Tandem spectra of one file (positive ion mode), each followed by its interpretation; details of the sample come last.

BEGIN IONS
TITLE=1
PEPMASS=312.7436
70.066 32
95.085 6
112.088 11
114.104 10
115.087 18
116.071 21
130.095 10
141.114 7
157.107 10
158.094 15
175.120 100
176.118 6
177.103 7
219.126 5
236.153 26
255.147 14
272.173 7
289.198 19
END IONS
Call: Not annotated. Observed at 346 s.

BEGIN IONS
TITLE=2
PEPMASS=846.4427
119.086 100 C9H11+
120.090 9
129.054 5 C6H9O3+
135.081 34 C9H11O+
136.085 3
147.066 6 C6H11O4+
281.138 25 C15H21O5+
282.142 5
311.127 28
312.129 4
415.212 79 C24H31O6+
416.214 23
417.217 4
432.240 3
437.195 8
END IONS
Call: Tentative composition C48H64NO12+. Another ion of the same compound would help confirm this. (p = 0.57). Observed at 355 s.

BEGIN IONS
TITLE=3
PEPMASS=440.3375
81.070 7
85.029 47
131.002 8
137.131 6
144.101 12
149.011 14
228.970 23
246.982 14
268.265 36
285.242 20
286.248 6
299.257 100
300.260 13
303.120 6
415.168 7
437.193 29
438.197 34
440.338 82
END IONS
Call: Tentative composition C25H46NO5+. Observed at 363 s.

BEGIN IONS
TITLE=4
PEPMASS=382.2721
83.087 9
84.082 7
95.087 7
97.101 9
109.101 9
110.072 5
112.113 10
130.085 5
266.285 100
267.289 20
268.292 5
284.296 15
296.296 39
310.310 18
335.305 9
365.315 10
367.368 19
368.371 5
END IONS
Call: The ion is C18H41NO5P+. Much of the strong signal is not assigned to this ion. Observed at 366 s.

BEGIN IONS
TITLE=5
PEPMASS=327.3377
72.081 15 C4H10N+
256.264 9 C16H34NO+ (loss of C4H9N)
310.312 100 C20H40NO+ (loss of NH3)
311.314 21
327.337 11 precursor
END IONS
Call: C20H43N2O+; most likely C20H42N2O as [M+H]+. No structure assigned. Likely class: Fatty Acyls. (p = 0.98). Observed at 385 s.
Chance of each structure for C20H42N2O [M+H]+: palmitoylputrescine, CCCCCCCCCCCCCCCC(=O)NCCCCN, p=30% | N-(2-aminoethyl)octadecanamide, CCCCCCCCCCCCCCCCCC(=O)NCCN, p=4% | none of these, p=66%

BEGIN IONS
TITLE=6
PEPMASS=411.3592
81.070 4
84.081 71 C5H10N+
107.085 4
110.072 3
121.099 4
129.103 61 C6H13N2O+
130.087 100 C6H12NO2+
131.091 10
133.065 15 C9H9O+
135.117 3
147.114 35 C6H15N2O2+
148.116 3
282.280 4
393.347 4
394.331 4
411.359 52 precursor
END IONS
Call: Likely the lipid FA 18:1 amide of lysine (C24H46N2O3, [M+H]+). (p = 0.76). Observed at 386 s.

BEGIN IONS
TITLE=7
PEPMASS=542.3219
86.097 8 C5H12N+
104.108 40 C5H14NO+
125.000 6
146.982 13 C2H5NaO4P+
184.074 100
185.077 6
337.273 7
483.248 61 C23H41NaO7P+ (loss of C3H9N)
484.252 17
485.255 3
526.330 4
542.322 9 precursor
END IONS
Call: Tentative composition C26H50NNaO7P+. (p = 0.87). Observed at 387 s.

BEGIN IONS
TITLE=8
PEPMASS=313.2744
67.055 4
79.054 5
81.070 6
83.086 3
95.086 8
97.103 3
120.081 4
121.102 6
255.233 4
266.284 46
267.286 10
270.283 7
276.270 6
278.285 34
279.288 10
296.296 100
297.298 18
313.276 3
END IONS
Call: Tentative composition C19H37O3+. Possibly formed in the source. Much of the strong signal is not assigned to this ion. Observed at 388 s.

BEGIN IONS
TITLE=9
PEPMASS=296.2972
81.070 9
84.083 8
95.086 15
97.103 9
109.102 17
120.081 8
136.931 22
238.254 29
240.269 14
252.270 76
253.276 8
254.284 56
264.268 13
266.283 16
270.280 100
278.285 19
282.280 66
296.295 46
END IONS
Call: By mass alone: 95.086 C7H11+, 81.070 C6H9+. Observed at 389 s.

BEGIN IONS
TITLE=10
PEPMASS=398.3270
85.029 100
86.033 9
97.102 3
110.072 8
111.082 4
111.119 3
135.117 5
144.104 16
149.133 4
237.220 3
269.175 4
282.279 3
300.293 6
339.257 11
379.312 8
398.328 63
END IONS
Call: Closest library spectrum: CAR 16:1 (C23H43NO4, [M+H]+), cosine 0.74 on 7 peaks; too weak to name it. Ranked ion formulas (unconfirmed): C23H44NO4+, score 0.60. The first would be C23H43NO4 as [M+H]+. Assuming C23H44NO4+: fragment formulas: 135.117 C10H15+, 85.029 C4H5O2+. Observed at 389 s.

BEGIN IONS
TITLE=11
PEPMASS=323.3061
93.071 3
107.086 4
109.076 38 C6H9N2+
110.081 10
123.089 7
136.932 4
154.942 4
210.970 4
264.271 5
282.280 4 C18H36NO+ (loss of C2H3N)
303.280 9
305.296 100 C20H37N2+ (loss of H2O)
306.299 19
323.304 28 precursor
END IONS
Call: Tentative composition C20H39N2O+. Another ion of the same compound would help confirm this. (p = 0.56). Observed at 391 s.

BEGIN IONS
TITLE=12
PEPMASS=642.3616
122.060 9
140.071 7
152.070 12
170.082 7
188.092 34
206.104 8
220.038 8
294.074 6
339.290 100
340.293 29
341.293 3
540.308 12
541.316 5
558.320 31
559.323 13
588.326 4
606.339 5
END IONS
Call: By mass alone: 170.082 C8H12NO3+, 140.071 C7H10NO2+, 122.060 C7H8NO+. Observed at 393 s.

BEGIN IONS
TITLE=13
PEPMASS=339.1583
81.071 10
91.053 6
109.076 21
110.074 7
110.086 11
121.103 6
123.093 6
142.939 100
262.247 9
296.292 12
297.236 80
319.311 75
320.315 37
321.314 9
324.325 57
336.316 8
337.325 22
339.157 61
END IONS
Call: By mass alone: 123.093 C7H11N2+, 109.076 C6H9N2+. Observed at 400 s.

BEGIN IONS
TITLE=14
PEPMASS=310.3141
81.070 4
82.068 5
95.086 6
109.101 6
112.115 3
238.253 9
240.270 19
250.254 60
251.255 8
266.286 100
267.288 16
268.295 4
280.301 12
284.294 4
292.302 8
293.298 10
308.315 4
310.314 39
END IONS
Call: By mass alone: 109.101 C8H13+, 95.086 C7H11+. Observed at 405 s.

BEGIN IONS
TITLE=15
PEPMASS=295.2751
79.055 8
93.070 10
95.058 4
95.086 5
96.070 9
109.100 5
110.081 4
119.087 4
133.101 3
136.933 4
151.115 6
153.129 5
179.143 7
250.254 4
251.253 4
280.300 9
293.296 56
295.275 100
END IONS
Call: By mass alone: 95.086 C7H11+, 93.070 C7H9+, 79.055 C6H7+. Observed at 406 s.

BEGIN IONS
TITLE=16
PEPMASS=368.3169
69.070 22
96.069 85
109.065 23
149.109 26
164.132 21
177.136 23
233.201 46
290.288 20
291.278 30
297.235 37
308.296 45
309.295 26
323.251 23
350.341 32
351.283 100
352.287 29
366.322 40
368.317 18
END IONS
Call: Tentative composition C22H42NO3+. Observed at 409 s.

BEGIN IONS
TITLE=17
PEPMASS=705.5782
184.074 15
364.284 100 C20H39NNaO3+
365.287 26
END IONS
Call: Tentative composition C40H78N2NaO6+. (p = 0.78). Observed at 428 s.

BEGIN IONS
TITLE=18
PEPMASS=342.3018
82.066 4
252.269 13 C17H34N+ (loss of C3H6O3)
264.270 100 C18H34N+ (loss of C2H6O3)
265.273 17
END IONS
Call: Likely the lipid Cer 20:1;O2 (C20H39NO3, [M+H]+). (p = 0.79). Observed at 428 s.

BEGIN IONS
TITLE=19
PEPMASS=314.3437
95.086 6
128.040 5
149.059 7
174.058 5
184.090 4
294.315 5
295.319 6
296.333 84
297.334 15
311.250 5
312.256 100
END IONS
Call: Mass differences fit H2O to 296.333. By mass alone: 95.086 C7H11+. Observed at 435 s.

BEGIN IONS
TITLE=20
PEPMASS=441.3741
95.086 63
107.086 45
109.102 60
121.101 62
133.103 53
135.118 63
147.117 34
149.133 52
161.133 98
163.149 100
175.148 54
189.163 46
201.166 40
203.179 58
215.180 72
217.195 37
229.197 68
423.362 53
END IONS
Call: By mass alone: 163.149 C12H19+, 161.133 C12H17+, 149.133 C11H17+, 147.117 C11H15+, 135.118 C10H15+, 121.101 C9H13+, 109.102 C8H13+, 107.086 C8H11+, 95.086 C7H11+. Observed at 445 s.

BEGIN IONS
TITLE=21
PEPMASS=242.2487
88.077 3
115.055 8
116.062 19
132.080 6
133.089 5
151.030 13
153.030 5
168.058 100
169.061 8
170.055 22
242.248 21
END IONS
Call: No confident match or formula. Observed at 450 s.

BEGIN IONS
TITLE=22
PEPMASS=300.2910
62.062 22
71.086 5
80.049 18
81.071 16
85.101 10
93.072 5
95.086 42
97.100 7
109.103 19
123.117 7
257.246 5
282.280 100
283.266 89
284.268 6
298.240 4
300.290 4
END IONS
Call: Mass differences fit H2O to 282.280. By mass alone: 95.086 C7H11+, 85.101 C6H13+, 80.049 C5H6N+. Observed at 451 s.

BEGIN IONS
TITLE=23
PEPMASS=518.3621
81.070 6 C6H9+
121.101 4
142.030 4
155.011 10 C3H8O5P+
173.020 4
248.237 3
346.347 100 C24H44N+
347.351 27
364.358 38 C24H46NO+
365.361 8
367.322 3
375.285 6
376.288 4
444.326 12 C24H47NO4P+ (loss of C3H6O2)
445.329 3
463.224 6
500.354 10 C27H51NO5P+ (loss of H2O)
518.365 17 precursor
END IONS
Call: C27H53NO6P+; most likely C27H52NO6P as [M+H]+. No structure assigned. (p = 0.90). Observed at 457 s.

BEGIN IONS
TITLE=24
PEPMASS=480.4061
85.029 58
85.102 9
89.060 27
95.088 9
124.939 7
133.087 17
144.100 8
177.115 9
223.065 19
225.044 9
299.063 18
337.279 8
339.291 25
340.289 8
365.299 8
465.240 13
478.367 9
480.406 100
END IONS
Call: Tentative composition C29H54NO4+. Observed at 464 s.

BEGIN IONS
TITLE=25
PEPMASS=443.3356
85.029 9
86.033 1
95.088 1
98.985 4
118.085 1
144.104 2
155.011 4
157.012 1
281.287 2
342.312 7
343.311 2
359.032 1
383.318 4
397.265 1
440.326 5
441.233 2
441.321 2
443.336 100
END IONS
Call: By mass alone: 85.029 C4H5O2+. Observed at 465 s.

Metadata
Sample origin: Homo sapiens
MS platform: maXis
Preparation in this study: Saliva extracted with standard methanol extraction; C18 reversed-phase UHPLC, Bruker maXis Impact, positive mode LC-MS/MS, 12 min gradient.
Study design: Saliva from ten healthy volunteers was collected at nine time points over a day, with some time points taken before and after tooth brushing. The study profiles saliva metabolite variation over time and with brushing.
Treatment: before tooth brushing
Time: time point 1
Extract: methanol
Material: saliva
Data set: SEED - Saliva Metabolomics
MassIVE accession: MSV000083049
